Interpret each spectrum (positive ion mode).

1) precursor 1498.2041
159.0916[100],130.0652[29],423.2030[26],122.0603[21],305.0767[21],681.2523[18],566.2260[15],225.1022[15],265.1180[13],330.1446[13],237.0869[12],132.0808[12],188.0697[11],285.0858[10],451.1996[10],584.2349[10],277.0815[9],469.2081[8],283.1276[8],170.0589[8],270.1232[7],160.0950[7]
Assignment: Low-mass fragments fit 159.0916 C10H11N2+, 132.0808 C9H10N+, 130.0652 C9H8N+, 122.0603 C7H8NO+. Commonly read as 159.0916 (tryptophan immonium), 130.0652 (indole methylene), though other structures fit. tR 50.4 min.

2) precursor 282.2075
240.1957[100] C14H26NO2+,222.1849[22] C14H24NO+,73.0657[10] C4H9O+,91.8773[4]
Assignment: Ion formula probably C16H28NO3+. (p = 0.88). tR 51.2 min.

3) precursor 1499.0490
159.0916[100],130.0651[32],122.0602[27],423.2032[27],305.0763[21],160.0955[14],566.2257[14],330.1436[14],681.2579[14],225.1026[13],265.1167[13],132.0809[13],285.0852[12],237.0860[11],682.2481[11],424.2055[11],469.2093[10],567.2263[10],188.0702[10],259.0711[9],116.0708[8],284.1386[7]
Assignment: Low-mass fragments fit 159.0916 C10H11N2+, 132.0809 C9H10N+, 130.0651 C9H8N+, 122.0602 C7H8NO+, 116.0708 C5H10NO2+. Commonly read as 159.0916 (tryptophan immonium), 130.0651 (indole methylene), though other structures fit. tR 50.0 min.

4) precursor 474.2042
172.0756[100] C11H10NO+,144.0806[10] C10H10N+,130.0652[10] C9H8N+,285.1234[10] C16H17N2O3+,255.1120[9],313.1200[6],91.8763[6],332.9920[5],334.8323[5],412.9491[5],54.0560[4]
Assignment: Ion formula probably C27H28N3O5+. (p = 0.53). tR 52.3 min.

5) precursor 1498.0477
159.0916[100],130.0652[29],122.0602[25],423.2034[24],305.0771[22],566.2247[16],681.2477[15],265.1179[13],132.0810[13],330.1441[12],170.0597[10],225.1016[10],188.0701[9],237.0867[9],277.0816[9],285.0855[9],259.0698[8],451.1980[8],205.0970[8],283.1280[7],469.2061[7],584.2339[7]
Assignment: Low-mass fragments fit 159.0916 C10H11N2+, 132.0810 C9H10N+, 130.0652 C9H8N+, 122.0602 C7H8NO+. Commonly read as 159.0916 (tryptophan immonium), 130.0652 (indole methylene), though other structures fit. tR 50.0 min.

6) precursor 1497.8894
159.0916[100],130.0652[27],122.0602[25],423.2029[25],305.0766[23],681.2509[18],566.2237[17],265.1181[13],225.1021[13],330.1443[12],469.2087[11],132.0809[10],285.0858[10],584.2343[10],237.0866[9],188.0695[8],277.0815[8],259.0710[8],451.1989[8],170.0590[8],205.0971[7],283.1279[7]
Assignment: Low-mass fragments fit 159.0916 C10H11N2+, 132.0809 C9H10N+, 130.0652 C9H8N+, 122.0602 C7H8NO+. Commonly read as 159.0916 (tryptophan immonium), 130.0652 (indole methylene), though other structures fit. tR 50.4 min.

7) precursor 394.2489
377.2220[100] C24H29N2O2+,394.2488[29] C24H32N3O2+ precursor,269.1536[13] C18H21O2+,349.2267[5],359.2124[4] C24H27N2O+
Assignment: Ion formula probably C24H32N3O2+. This scan alone may not settle the call. (p = 0.71). tR 50.4 min.

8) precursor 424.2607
357.2171[100] C21H29N2O3+,392.2339[47] C24H30N3O2+,424.2596[46] C25H34N3O3+ precursor,331.2365[32],316.1905[15] C19H26NO3+,177.0655[13] C9H9N2O2+,91.8837[12],215.7633[8],133.8772[7],141.1572[6],137.8656[6]
Assignment: Ion formula probably C25H34N3O3+. (p = 0.82). tR 50.9 min.

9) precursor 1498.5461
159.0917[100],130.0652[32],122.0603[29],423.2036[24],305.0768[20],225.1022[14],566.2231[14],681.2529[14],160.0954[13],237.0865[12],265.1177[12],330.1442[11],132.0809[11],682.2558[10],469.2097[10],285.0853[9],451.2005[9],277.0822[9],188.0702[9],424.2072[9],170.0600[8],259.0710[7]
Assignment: Likely formula C67H80N14O26 ([M+H]+, ion C67H81N14O26+). What was isolated is the M+1 isotope of that ion. (p = 0.81). tR 50.4 min.

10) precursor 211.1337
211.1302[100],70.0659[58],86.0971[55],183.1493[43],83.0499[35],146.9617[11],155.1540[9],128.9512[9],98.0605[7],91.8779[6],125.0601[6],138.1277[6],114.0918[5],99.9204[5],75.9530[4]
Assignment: Low-mass fragments fit 125.0601 C7H9O2+. tR 50.6 min.

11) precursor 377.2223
377.2218[100] C24H29N2O2+ precursor,269.1542[36] C18H21O2+,359.2114[17] C24H27N2O+,349.2243[8],233.7418[6],287.1654[6],254.8734[6],140.8283[6],84.8935[5],141.9710[5],102.0262[5]
Assignment: Ion formula probably C24H29N2O2+. This scan alone may not settle the call. (p = 0.65). tR 50.3 min.

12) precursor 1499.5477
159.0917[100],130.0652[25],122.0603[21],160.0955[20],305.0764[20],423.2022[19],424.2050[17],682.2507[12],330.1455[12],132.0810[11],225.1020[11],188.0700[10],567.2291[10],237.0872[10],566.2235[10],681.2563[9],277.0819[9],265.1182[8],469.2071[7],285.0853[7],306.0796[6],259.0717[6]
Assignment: Low-mass fragments fit 159.0917 C10H11N2+, 132.0810 C9H10N+, 130.0652 C9H8N+, 122.0603 C7H8NO+. Commonly read as 159.0917 (tryptophan immonium), 130.0652 (indole methylene), though other structures fit. tR 50.4 min.

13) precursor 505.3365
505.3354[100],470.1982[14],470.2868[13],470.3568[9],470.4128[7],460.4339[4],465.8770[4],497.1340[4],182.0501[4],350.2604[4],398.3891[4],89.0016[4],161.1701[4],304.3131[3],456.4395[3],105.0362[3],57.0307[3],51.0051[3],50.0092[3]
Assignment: Ion formula C24H50NaO9+; adduct and structure open. This ion alone may not settle the call. tR 51.0 min.

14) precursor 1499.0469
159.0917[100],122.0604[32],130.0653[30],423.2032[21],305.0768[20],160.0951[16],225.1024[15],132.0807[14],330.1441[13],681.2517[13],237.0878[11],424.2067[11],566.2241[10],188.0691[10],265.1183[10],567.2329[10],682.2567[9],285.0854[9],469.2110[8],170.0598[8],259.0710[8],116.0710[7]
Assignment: Low-mass fragments fit 159.0917 C10H11N2+, 132.0807 C9H10N+, 130.0653 C9H8N+, 122.0604 C7H8NO+, 116.0710 C5H10NO2+. Commonly read as 159.0917 (tryptophan immonium), 130.0653 (indole methylene), though other structures fit. tR 50.4 min.

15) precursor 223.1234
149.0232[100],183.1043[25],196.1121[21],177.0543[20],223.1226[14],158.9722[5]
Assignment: Ion formula probably C15H15N2+. The call may need more than this one scan. Much of the strong signal is not assigned to this ion. tR 49.6 min.

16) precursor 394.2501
377.2216[100] C24H29N2O2+,269.1528[16] C16H19N3O+•,394.2465[11] C24H32N3O2+ precursor,57.0343[7] C3H5O+,359.2089[7],208.1124[6] C15H14N+,144.0554[6] C8H6N3+,92.0727[5],62.9667[4]
Assignment: Ion formula probably C24H32N3O2+. This scan alone may not settle the call. (p = 0.86). tR 51.6 min.

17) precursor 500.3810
59.0501[100] C3H7O+,117.0913[47] C6H13O2+,175.1325[12] C9H19O3+,57.0345[9] C3H5O+,310.0619[5],390.7448[5],127.9478[4],441.7875[4],55.9904[4]
Assignment: Ion formula probably C24H54NO9+. This ion alone may not settle the call. (p = 0.67). tR 50.9 min.

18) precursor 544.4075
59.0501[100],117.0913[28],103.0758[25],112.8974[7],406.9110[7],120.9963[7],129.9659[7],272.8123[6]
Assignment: Low-mass fragments fit 117.0913 C6H13O2+, 103.0758 C5H11O2+. tR 51.6 min.

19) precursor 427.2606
175.0866[100] C10H11N2O+,427.2596[35] C25H35N2O4+ precursor,266.1284[10],248.2009[9] C16H26NO+,95.0860[8] C7H11+,399.2664[8],203.0806[6],83.0861[6] C6H11+,109.1015[6] C8H13+,197.1901[6] C13H25O+,409.2486[5] C25H33N2O3+,123.1166[5] C9H15+
Assignment: Ion formula C25H35N2O4+; adduct and structure open. This scan alone may not settle the call. (p = 0.96). tR 52.0 min.
Possible structures for C25H34N2O4 [M+H]+ (probability): CCCCCCCCCCCC1=C(O)C(=O)C=C(Nc2ccc(NC(C)=O)cc2)C1=O (0.11) | something else (0.89)

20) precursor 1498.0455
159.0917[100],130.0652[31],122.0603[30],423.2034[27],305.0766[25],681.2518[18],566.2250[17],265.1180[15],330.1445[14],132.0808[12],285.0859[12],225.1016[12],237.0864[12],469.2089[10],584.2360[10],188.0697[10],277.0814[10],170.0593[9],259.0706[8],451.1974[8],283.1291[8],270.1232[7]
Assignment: Low-mass fragments fit 159.0917 C10H11N2+, 132.0808 C9H10N+, 130.0652 C9H8N+, 122.0603 C7H8NO+. Commonly read as 159.0917 (tryptophan immonium), 130.0652 (indole methylene), though other structures fit. tR 50.4 min.

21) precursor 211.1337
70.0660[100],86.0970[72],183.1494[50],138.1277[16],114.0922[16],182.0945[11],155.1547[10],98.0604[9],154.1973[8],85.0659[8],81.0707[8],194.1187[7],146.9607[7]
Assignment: Not annotated. tR 49.7 min.

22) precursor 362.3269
362.3261[100] C20H44NO4+ precursor,300.2894[38] C18H38NO2+,256.2635[12] C16H34NO+,132.1022[3] C6H14NO2+,344.3173[3] C20H42NO3+,281.8011[2],70.0660[2] C4H8N+,118.0013[2]
Assignment: Tentatively CCCCCCCCCCCCN(CCOCCO)CCOCCO or a related isomer (C20H43NO4, [M+H]+). (p = 0.52). tR 49.6 min.
Possible structures for C20H43NO4 [M+H]+ (probability): CCCCCCCCCCCCN(CCOCCO)CCOCCO (0.32) | something else (0.68)

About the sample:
Sample origin: Streptomyces coelicolor
MS platform: Diones UltiMate 3000
Preparation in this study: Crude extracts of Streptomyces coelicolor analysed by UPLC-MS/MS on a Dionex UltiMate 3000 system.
Title: Streptomyces data August 2019
